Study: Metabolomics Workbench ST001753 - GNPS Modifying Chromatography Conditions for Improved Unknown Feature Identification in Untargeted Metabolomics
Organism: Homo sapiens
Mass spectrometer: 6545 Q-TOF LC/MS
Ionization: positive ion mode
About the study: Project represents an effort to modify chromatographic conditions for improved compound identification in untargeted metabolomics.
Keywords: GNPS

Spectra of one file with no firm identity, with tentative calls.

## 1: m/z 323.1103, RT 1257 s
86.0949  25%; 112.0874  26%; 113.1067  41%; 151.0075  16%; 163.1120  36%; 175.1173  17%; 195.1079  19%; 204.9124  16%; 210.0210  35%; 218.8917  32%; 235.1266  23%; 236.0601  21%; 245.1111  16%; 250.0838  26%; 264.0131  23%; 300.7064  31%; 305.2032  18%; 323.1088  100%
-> Small ions: 163.1120 C11H15O+, 113.1067 C6H13N2+.

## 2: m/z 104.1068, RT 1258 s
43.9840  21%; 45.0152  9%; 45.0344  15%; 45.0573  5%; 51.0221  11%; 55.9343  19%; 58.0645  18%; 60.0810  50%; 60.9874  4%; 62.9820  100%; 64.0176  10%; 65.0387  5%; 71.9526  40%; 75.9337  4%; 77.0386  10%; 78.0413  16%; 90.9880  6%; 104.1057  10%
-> Mass differences fit C2H6O to 58.0645, C3H9N to 45.0344. Ion formula C5H14NO+; adduct and structure open. May be an in-source fragment. Much of the strong signal is not assigned to this ion.

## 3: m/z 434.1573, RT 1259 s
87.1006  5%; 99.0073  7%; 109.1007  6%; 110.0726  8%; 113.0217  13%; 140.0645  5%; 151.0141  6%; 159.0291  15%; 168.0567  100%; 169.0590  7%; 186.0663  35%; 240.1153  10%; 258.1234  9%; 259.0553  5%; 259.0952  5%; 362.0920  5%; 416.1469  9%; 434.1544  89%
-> Small ions: 109.1007 C8H13+, 99.0073 C4H3O3+.

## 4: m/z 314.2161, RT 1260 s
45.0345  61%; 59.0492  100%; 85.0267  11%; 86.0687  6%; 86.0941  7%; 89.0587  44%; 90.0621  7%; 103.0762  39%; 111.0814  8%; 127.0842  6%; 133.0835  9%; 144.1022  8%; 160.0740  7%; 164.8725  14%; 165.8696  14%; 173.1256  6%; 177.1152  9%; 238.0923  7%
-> Tentative composition C13H32NO7+.
Possible structures for C13H28O7 [M+NH4]+ (probability): hexaethylene glycol monomethyl ether, COCCOCCOCCOCCOCCOCCO: 0.46; other: 0.54

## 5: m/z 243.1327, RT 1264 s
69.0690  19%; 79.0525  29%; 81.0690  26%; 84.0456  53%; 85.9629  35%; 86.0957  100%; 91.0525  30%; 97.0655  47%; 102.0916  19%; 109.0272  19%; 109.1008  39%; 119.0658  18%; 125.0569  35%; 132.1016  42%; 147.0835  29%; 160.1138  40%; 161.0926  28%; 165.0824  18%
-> Small ions: 132.1016 C6H14NO2+, 109.1008 C8H13+, 86.0957 C5H12N+. Possible markers: 86.0957 (leucine or isoleucine immonium).

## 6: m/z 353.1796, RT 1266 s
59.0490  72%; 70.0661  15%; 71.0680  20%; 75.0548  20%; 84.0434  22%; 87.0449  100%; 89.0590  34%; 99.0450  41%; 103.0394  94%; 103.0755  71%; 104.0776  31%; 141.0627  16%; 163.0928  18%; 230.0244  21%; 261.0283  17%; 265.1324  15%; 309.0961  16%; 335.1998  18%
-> Small ions: 103.0755 C5H11O2+, 103.0394 C4H7O3+, 59.0490 C3H7O+.

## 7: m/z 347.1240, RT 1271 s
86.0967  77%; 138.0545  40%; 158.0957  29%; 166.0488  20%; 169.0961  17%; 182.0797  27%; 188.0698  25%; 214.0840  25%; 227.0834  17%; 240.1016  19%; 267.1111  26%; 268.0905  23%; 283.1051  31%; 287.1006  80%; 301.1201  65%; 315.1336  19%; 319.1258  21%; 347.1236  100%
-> Small ions: 158.0957 C11H12N+, 138.0545 C7H8NO2+, 86.0967 C5H12N+. Possible markers: 86.0967 (leucine or isoleucine immonium).

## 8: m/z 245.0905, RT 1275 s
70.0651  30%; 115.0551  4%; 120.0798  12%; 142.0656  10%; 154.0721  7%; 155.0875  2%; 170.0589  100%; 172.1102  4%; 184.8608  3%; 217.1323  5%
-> Mass differences fit C2H5NO2 to 170.0589. Tentative composition C13H13N2O3+. This ion alone may not settle the call.
